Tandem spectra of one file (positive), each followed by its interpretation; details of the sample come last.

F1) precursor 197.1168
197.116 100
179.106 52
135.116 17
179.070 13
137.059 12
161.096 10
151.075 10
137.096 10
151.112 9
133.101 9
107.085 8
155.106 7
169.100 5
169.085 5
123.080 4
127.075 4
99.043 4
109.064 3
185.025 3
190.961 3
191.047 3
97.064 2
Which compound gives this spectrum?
Tentatively Loliolide, CC1(C)CC(O)CC2(C)OC(=O)C=C12 or a related isomer (C11H16O3, [M+H]+). (p = 0.53). Retention 38 s.
Fragment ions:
  97.064 C6H9O+
  99.043 C5H7O2+ (C6H10O lost)
  107.085 C8H11+ (C3H6O3 lost)
  109.064 C7H9O+ (C4H8O2 lost)
  123.080 C8H11O+ (C3H6O2 lost)
  127.075 C7H11O2+ (C4H6O lost)
  133.101 C10H13+ (CH2O2 + H2O lost)
  135.116 C10H15+ (CH2O3 lost)
  137.059 C8H9O2+ (C3H8O lost)
  137.096 C9H13O+ (C2H4O2 lost)
  151.075 C9H11O2+ (C2H6O lost)
  151.112 C10H15O+ (CH2O2 lost)
  155.106 C9H15O2+ (C2H2O lost)
  161.096 C11H13O+ (2 H2O lost)
  169.085 C9H13O3+ (C2H4 lost)
  179.106 C11H15O2+ (H2O lost)
  197.116 precursor
Chance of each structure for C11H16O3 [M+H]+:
  Loliolide, CC1(C)CC(O)CC2(C)OC(=O)C=C12, p=0.24
  other, p=0.76

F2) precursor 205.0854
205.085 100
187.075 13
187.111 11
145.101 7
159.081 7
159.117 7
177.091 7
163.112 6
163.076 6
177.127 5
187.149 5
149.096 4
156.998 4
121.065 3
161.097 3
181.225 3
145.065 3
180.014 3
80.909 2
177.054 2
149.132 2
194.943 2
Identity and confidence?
C12H13O3+; most likely C12H12O3 as [M+H]+. No structure assigned. Retention 71 s.

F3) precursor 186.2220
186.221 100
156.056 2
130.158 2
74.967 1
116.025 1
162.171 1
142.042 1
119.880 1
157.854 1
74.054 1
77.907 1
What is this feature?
Best ion formula, uncertain: C12H28N+. Retention 89 s.

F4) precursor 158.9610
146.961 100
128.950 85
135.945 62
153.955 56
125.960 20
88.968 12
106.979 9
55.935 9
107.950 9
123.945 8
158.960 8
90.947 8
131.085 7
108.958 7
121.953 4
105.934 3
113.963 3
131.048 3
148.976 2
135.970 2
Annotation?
Likely inorganic or metal-containing ion. (p = 0.80). Retention 87 s.

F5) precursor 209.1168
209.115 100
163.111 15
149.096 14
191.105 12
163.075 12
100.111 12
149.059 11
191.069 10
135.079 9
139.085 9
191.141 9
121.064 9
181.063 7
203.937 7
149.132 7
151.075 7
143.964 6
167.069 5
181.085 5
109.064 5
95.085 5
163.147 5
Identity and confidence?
Best ion formula, uncertain: C12H17O3+. (p = 0.81). Retention 73 s.
Fragment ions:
  95.085 C7H11+
  109.064 C7H9O+
  121.064 C8H9O+ (C4H8O2 lost)
  135.079 C9H11O+ (C3H6O2 lost)
  149.059 C9H9O2+ (C3H8O lost)
  149.096 C10H13O+ (C2H4O2 lost)
  151.075 C9H11O2+ (C3H6O lost)
  163.075 C10H11O2+ (C2H6O lost)
  163.111 C11H15O+ (CH2O2 lost)
  167.069 C9H11O3+ (C3H6 lost)
  181.085 C10H13O3+ (C2H4 lost)
  191.105 C12H15O2+ (H2O lost)
  209.115 precursor

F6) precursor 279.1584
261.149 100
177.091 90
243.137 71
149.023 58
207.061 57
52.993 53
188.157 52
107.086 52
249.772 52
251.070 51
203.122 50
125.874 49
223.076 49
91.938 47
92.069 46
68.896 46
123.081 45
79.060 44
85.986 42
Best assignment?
The ion is C16H23O4+. Retention 72 s.

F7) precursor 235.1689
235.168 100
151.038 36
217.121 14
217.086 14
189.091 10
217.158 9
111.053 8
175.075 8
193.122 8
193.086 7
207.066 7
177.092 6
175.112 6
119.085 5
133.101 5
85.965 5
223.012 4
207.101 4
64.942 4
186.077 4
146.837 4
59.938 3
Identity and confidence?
The ion is C15H23O2+. A better scan would help confirm this. Retention 20 s.

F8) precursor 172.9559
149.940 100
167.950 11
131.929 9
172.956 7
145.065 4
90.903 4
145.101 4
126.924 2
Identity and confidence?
Likely inorganic or metal-containing ion. (p = 0.80). Retention 37 s.

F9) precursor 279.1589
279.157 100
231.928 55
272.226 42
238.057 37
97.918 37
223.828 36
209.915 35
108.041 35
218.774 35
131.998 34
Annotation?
Best ion formula, uncertain: C16H23O4+. A better scan would help confirm this. Retention 32 s.

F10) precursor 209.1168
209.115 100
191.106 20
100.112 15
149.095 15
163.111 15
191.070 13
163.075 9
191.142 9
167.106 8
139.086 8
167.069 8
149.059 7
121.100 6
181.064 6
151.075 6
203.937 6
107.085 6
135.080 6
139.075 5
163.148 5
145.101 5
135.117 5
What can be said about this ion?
Best ion formula, uncertain: C12H17O3+. (p = 0.81). Retention 47 s.
Fragment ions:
  107.085 C8H11+
  121.100 C9H13+ (C3H4O3 lost)
  135.080 C9H11O+ (C3H6O2 lost)
  135.117 C10H15+ (C2H2O3 lost)
  139.075 C8H11O2+ (C4H6O lost)
  145.101 C11H13+ (CH2O2 + H2O lost)
  149.059 C9H9O2+ (C3H8O lost)
  149.095 C10H13O+ (C2H4O2 lost)
  151.075 C9H11O2+ (C3H6O lost)
  163.075 C10H11O2+ (C2H6O lost)
  163.111 C11H15O+ (CH2O2 lost)
  167.069 C9H11O3+ (C3H6 lost)
  167.106 C10H15O2+ (C2H2O lost)
  191.106 C12H15O2+ (H2O lost)
  209.115 precursor

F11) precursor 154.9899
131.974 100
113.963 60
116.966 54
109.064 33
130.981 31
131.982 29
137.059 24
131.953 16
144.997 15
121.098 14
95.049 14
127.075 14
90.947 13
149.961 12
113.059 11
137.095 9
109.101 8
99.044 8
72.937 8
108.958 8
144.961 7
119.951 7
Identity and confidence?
Probably not a sample metabolite as such: iron adduct ion, FeC4H7N2O+. A better scan would help confirm this. (p = 0.94). Retention 43 s.

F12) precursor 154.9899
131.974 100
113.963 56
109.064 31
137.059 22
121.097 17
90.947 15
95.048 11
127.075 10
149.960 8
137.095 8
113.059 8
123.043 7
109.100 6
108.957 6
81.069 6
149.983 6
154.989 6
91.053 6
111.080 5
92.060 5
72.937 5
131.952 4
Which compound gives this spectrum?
Likely inorganic or metal-containing ion. (p = 0.80). Retention 83 s.

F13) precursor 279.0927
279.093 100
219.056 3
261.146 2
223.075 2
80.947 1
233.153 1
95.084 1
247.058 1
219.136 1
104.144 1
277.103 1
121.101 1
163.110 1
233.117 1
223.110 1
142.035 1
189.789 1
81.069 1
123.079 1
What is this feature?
Best ion formula, uncertain: C18H16OP+. The call may need more than this one scan. Retention 58 s.

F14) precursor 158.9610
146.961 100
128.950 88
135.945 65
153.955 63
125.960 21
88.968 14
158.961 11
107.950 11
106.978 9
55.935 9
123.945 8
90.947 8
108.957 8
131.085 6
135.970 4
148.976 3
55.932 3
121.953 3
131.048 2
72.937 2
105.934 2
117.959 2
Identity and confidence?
Likely inorganic or metal-containing ion. (p = 0.80). Retention 38 s.

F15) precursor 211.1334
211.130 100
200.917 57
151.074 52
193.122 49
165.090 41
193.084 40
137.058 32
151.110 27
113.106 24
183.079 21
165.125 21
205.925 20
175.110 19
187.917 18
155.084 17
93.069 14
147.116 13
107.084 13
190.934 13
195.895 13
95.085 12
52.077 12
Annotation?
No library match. No formula scored well. Precursor loses H2O to 193.122. Fragments with one fitting formula: 147.116 C11H15+, 95.085 C7H11+, 93.069 C7H9+. Retention 69 s.

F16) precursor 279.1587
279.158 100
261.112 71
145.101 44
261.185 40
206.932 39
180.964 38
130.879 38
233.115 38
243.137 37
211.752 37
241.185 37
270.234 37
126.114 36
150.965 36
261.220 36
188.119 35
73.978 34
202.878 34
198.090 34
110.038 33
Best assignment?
The ion is C16H23O4+. A better scan would help confirm this. Retention 10 s.

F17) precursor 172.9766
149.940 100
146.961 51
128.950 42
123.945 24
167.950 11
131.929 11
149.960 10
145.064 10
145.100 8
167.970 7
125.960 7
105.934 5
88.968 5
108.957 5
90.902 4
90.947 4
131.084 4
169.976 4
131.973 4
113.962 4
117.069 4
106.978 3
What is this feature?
Likely inorganic or metal-containing ion. (p = 0.80). Retention 41 s.

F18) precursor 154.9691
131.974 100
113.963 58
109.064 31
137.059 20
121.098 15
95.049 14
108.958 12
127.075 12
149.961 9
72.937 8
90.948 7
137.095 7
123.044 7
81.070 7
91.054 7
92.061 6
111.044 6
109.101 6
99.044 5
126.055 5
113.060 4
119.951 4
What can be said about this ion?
Likely inorganic or metal-containing ion. (p = 0.80). Retention 98 s.

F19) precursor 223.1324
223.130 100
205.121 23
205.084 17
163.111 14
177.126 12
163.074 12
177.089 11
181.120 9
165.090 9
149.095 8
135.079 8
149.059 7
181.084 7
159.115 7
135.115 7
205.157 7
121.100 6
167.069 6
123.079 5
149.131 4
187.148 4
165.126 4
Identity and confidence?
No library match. No formula scored well. Precursor loses H2O to 205.121, CH2O2 to 177.126, C2H6O to 177.089, C2H4O2 to 163.111. Fragments with one fitting formula: 149.131 C11H17+, 121.100 C9H13+. Retention 88 s.

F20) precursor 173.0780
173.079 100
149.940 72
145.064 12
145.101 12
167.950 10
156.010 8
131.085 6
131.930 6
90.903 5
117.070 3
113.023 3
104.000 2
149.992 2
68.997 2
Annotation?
Best ion formula, uncertain: C6H14NaO4+. Retention 62 s.

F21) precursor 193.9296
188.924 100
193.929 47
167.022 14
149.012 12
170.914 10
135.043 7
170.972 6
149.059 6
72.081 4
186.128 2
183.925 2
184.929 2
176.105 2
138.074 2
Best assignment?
Likely inorganic or metal-containing ion. (p = 0.80). Retention 37 s.

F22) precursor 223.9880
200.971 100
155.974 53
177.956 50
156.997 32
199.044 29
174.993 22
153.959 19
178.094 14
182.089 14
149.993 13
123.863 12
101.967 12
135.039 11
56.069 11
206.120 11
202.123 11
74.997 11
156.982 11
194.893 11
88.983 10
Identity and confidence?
Likely inorganic or metal-containing ion. (p = 0.80). Retention 36 s.

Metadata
Instrument: LTQ Orbitrap Elite
Run type: pooled QC
Data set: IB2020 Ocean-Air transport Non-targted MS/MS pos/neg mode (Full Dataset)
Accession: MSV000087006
